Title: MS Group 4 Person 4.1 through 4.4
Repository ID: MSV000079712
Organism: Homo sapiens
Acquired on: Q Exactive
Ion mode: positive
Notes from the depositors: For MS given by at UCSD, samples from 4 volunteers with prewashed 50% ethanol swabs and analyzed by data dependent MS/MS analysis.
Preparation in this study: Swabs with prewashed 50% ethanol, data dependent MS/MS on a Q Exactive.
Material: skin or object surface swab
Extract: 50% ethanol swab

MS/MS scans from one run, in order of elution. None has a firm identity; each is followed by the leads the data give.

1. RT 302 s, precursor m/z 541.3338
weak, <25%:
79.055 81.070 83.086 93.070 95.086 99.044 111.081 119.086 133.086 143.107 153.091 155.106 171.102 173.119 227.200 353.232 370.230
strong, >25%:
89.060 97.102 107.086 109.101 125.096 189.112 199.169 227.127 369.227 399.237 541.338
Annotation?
Tentative composition C27H50NaO9+. This spectrum alone may not be enough to confirm it.
Assigned peaks: 79.055 C6H7+; 81.070 C6H9+; 83.086 C6H11+; 89.060 C4H9O2+; 93.070 C7H9+; 95.086 C7H11+; 97.102 C7H13+; 99.044 C5H7O2+; 107.086 C8H11+; 109.101 C8H13+; 111.081 C7H11O+; 119.086 C9H11+; 125.096 C8H13O+; 133.086 C6H13O3+; 143.107 C8H15O2+; 153.091 C9H13O2+; 155.106 C9H15O2+; 171.102 C9H15O3+; 189.112 C9H17O4+; 199.169 C12H23O2+; 227.127 C12H19O4+; 227.200 C14H27O2+; 353.232 C20H33O5+ (C7H17NaO4 lost); 369.227 C20H33O6+ (C7H17NaO3 lost); 399.237 C21H35O7+ (C6H15NaO2 lost); 541.338 C27H50NaO9+ (precursor)
Ranked candidates for C27H50O9 [M+Na]+: 0.10 CCCCCCCCC(CC(=O)O)OC(=O)CC(CCCCCCC)OC1OC(C)C(O)C(O)C1O (in silico); 0.04 CCCCCCCC(CC(=O)OC)OC(=O)CC(CCCCCCC)OC1OC(C)C(O)C(O)C1O (in silico); 0.86 other

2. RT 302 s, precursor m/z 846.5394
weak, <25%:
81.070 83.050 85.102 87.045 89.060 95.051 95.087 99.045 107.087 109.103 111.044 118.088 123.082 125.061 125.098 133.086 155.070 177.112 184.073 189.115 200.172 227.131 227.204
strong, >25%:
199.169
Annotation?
Tentative composition C38H81NNaO17+. Another ion of the same compound would help confirm this.
Assigned peaks: 87.045 C4H7O2+; 89.060 C4H9O2+; 133.086 C6H13O3+; 199.169 C12H23O2+

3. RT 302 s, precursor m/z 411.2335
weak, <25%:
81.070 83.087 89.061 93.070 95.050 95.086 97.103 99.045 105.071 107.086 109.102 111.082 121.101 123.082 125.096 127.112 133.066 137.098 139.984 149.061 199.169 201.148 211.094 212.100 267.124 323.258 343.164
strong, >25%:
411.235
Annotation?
Tentative composition C20H36NaO7+.
Assigned peaks: 81.070 C6H9+; 93.070 C7H9+; 95.086 C7H11+; 99.045 C5H7O2+; 107.086 C8H11+; 109.102 C8H13+; 121.101 C9H13+; 125.096 C8H13O+; 127.112 C8H15O+; 199.169 C12H23O2+; 201.148 C11H21O3+; 211.094 C9H16NaO4+; 411.235 C20H36NaO7+ (precursor)
